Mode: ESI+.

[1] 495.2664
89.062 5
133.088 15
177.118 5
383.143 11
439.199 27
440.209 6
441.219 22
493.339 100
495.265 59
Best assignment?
The ion is C30H40O4P+. A better scan would help confirm this. Eluted at 8.0 min.

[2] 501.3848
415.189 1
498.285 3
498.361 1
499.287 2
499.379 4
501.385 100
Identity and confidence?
Best ion formula, uncertain: C32H51O4+. The selected precursor is its M+2 isotope peak. Eluted at 8.1 min.

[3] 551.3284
338.114 3
449.262 7
450.259 4
451.270 5
477.254 10 C29H34FN2O3+ (loss of C4H10O)
493.250 3 C29H34FN2O4+ (loss of C4H10)
495.259 3
549.314 12
549.386 6
551.328 100 C33H44FN2O4+ precursor
What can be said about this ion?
C33H44FN2O4+; most likely C33H43FN2O4 as [M+H]+. No structure assigned. A better scan would help confirm this. Eluted at 8.4 min.
Possible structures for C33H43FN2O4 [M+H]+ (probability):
  Cc1nc2c(cc(C3CCC(C)(C)CC3)n2C)c(-c2cc(F)c3c(c2C)CCCO3)c1C(OC(C)(C)C)C(=O)O (0.27)
  other (0.73)

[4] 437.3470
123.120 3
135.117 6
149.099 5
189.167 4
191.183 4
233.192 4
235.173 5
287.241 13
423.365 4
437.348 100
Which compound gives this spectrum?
The ion is C30H45O2+. A better scan would help confirm this. Eluted at 8.9 min.

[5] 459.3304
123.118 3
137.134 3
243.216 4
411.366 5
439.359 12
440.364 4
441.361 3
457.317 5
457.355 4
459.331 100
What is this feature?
Low-mass fragments fit 137.134 C10H17+, 123.118 C9H15+. Eluted at 8.9 min.

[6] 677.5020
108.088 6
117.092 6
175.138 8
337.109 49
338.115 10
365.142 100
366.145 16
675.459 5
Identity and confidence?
Best ion formula, uncertain: C37H70N2NaO7+. A better scan would help confirm this. Eluted at 9.0 min.

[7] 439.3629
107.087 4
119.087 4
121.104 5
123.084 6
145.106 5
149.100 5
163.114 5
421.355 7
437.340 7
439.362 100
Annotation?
The ion is C30H47O2+. A better scan would help confirm this. Eluted at 9.1 min.

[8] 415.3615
81.071 8 C6H9+
95.087 9 C7H11+
135.118 8 C10H15+
157.103 7 C12H13+
175.114 17
229.160 7 C16H21O+
379.342 11
397.352 26 C28H45O+ (loss of H2O)
398.355 11
415.361 100 C28H47O2+ precursor
Best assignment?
C28H47O2+; most likely C28H46O2 as [M+H]+. No structure assigned. Class: Steroids and steroid derivatives. A better scan would help confirm this. Eluted at 9.1 min.
Possible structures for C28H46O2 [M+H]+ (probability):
  CC(C)C(C)CCC(C)C1CCC2C3C(C=O)=C4CC(O)CCC4(C)C3CCC12C (0.16)
  7-Ketocampesterol, CC(C)C(C)CCC(C)C1CCC2C3C(=O)C=C4CC(O)CCC4(C)C3CCC12C (0.13)
  CCC(CCCC1CCC2C3C(=O)C=C4CC(O)CCC4(C)C3CCC12C)C(C)C (0.09)
  CC(CCCC(C)(C)C)C1CCC2C3C(=O)C=C4CC(O)CCC4(C)C3CCC12C (0.05)
  C=C1C(=CC=C2CCCC3(C)C2CCC3C(C)CCC(C)C(C)C)CC(O)CC1O (0.04)
  other (0.53)

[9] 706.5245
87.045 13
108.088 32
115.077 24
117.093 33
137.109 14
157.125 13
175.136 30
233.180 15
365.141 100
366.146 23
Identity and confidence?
Best ion formula, uncertain: C41H73NO6P+. This ion alone may not settle the call. Eluted at 9.2 min.

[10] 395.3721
81.071 22 C6H9+
95.087 23 C7H11+
131.086 27 C10H11+
133.102 39 C10H13+
145.103 100 C11H13+
147.118 56 C11H15+
157.103 25 C12H13+
159.118 91 C12H15+
173.134 23 C13H17+
395.372 76 C29H47+ precursor
Annotation?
Best ion formula, uncertain: C29H47+. Class: Steroids and steroid derivatives. A better scan would help confirm this. Eluted at 9.2 min.
Possible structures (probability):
  Ikshusterol, CCC(CCC(C)C1CCC2C3C(O)C=C4CC(O)CCC4(C)C3CCC12C)C(C)C as [M+H-2H2O]+ (0.13)
  Stigmast-4-ene-3,6-diol, CCC(CCC(C)C1CCC2C3CC(O)C4=CC(O)CCC4(C)C3CCC12C)C(C)C as [M+H-2H2O]+ (0.03)
  CCC(CCC(C)C1CCC2C3C=CC4=CC=CCC4(C)C3CCC12C)C(C)C as [M+H]+ (0.03)
  other (0.81)

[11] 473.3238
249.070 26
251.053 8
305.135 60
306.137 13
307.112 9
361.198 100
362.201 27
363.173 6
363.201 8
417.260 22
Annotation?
C29H46O3P+; most likely C29H45O3P as [M+H]+. No structure assigned. Eluted at 9.3 min.

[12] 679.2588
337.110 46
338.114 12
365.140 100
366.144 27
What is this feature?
Ranked ion formulas (unconfirmed): C33H43O15+ 0.40; C31H44NaO15+ 0.10. Eluted at 9.3 min.

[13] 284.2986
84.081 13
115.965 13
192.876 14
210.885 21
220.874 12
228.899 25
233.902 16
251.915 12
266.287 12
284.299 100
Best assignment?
Mass differences fit H2O to 266.287. Low-mass fragments fit 84.081 C5H10N+. Eluted at 9.3 min.

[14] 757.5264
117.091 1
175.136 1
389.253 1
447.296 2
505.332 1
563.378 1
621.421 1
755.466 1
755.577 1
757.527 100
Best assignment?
Best ion formula, uncertain: C42H75N2NaO6P+. This ion alone may not settle the call. Eluted at 9.4 min.

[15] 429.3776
135.118 7 C10H15+
145.104 6
157.103 8 C12H13+
159.118 9 C12H15+
163.114 6 C11H15O+
175.114 14
393.354 11 C29H45+ (loss of 2 H2O)
411.368 25 C29H47O+ (loss of H2O)
412.370 8
429.378 100 C29H49O2+ precursor
Annotation?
Tentatively CCC(CCC(C)C1CCC2C3C(=O)C=C4CC(O)CCC4(C)C3CCC12C)C(C)C or a related isomer (C29H48O2, [M+H]+). Class: Steroids and steroid derivatives. Eluted at 9.4 min.
Possible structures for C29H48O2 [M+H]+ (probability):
  CCC(CCC(C)C1CCC2C3C(=O)C=C4CC(O)CCC4(C)C3CCC12C)C(C)C (0.24)
  6alpha-hydroxystigmast-4-en-3-one, CCC(CCC(C)C1CCC2C3CC(O)C4=CC(=O)CCC4(C)C3CCC12C)C(C)C (0.10)
  CCC(CCC(C)C1CCC2C3C(C=O)=C4CC(O)CCC4(C)C3CCC12C)C(C)C (0.05)
  other (0.61)

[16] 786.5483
117.093 1 C6H13O2+
175.138 1
389.258 2
447.296 2
505.342 2
563.378 1
621.424 1
679.459 1
737.516 1
786.546 100 C44H78NNaO7P+ precursor
Which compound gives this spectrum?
Tentatively the lipid PC O-36:6 (C44H78NO7P, [M+Na]+). This ion alone may not settle the call. Eluted at 9.6 min.

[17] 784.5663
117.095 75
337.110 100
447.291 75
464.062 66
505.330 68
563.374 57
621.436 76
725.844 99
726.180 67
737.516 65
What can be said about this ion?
Best ion formula, uncertain: C44H83NO6PS+. A better scan would help confirm this. Eluted at 9.7 min.

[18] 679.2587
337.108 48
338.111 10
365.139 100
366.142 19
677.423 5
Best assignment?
Ranked ion formulas (unconfirmed): C33H43O15+ 0.34. Eluted at 9.8 min.

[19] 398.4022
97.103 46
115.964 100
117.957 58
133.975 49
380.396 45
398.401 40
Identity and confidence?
Best ion formula, uncertain: C25H52NO2+. A better scan would help confirm this. Much of the strong signal is not assigned to this ion. Eluted at 10.1 min.

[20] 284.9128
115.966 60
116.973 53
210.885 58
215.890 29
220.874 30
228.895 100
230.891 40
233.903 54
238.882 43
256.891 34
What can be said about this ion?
Likely inorganic or metal-containing ion. Eluted at 10.1 min.

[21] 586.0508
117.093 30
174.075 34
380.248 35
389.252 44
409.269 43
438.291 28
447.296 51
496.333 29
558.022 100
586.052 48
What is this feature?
Mass differences fit C2H4 to 558.022. Low-mass fragments fit 117.093 C6H13O2+. Eluted at 10.2 min.

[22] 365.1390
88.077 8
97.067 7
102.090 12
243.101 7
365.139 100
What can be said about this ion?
Best ion formula, uncertain: C20H22NaO5+. A better scan would help confirm this. Eluted at 10.3 min.

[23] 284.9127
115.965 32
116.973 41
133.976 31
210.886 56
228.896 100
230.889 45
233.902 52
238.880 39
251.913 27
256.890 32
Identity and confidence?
Likely inorganic or metal-containing ion. Eluted at 10.7 min.

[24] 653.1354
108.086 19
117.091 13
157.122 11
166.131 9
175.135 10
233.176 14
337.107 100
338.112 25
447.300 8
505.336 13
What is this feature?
No annotation. Eluted at 11.1 min.

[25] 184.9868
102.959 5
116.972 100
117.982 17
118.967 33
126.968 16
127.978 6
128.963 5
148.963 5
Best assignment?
Likely inorganic or metal-containing ion. Eluted at 11.3 min.

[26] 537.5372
281.296 13 C18H37N2+
282.281 100 C18H36NO+
283.285 26
299.308 19 C18H39N2O+
318.794 12
336.804 12
381.801 20
426.801 21
489.809 9
535.329 9
Best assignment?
Tentatively N-[2-(hexadecanoylamino)ethyl]hexadecanamide, CCCCCCCCCCCCCCCC(=O)NCCNC(=O)CCCCCCCCCCCCCCC or a related isomer (C34H68N2O2, [M+H]+). Class: Fatty Acyls. Eluted at 11.3 min.
Possible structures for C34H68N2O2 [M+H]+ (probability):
  N-[2-(hexadecanoylamino)ethyl]hexadecanamide, CCCCCCCCCCCCCCCC(=O)NCCNC(=O)CCCCCCCCCCCCCCC (0.66)
  other (0.34)

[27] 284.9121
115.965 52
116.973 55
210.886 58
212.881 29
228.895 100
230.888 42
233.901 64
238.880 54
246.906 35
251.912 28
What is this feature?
Likely inorganic or metal-containing ion. Eluted at 11.3 min.

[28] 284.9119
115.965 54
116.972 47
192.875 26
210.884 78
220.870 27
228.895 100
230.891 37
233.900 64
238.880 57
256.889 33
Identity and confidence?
Likely inorganic or metal-containing ion. Eluted at 11.8 min.

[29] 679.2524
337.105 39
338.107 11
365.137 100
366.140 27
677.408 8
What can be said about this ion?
Ranked ion formulas (unconfirmed): C40H39O10+ 0.13. Eluted at 11.9 min.

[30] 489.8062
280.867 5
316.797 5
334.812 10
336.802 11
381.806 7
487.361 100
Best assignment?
Likely inorganic or metal-containing ion. Eluted at 12.0 min.

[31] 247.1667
107.059 4 C6H7N2+
124.087 100 C6H10N3+
125.091 12
148.088 33 C8H10N3+ (loss of C4H9N3)
165.114 6 C8H13N4+ (loss of C4H6N2)
Best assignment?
Best ion formula, uncertain: C12H19N6+. Eluted at 12.2 min.

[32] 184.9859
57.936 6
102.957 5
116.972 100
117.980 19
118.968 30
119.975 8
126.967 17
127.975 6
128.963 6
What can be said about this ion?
Likely inorganic or metal-containing ion. Eluted at 12.2 min.

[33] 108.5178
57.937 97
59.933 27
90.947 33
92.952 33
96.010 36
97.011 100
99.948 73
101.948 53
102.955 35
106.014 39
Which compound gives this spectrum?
Likely inorganic or metal-containing ion. A better scan would help confirm this. Eluted at 12.2 min.

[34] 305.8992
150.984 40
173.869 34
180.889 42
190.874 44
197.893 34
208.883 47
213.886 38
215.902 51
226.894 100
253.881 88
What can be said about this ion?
Likely inorganic or metal-containing ion. Eluted at 12.4 min.

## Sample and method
Species: Homo sapiens
Acquired on: maXis
Preparation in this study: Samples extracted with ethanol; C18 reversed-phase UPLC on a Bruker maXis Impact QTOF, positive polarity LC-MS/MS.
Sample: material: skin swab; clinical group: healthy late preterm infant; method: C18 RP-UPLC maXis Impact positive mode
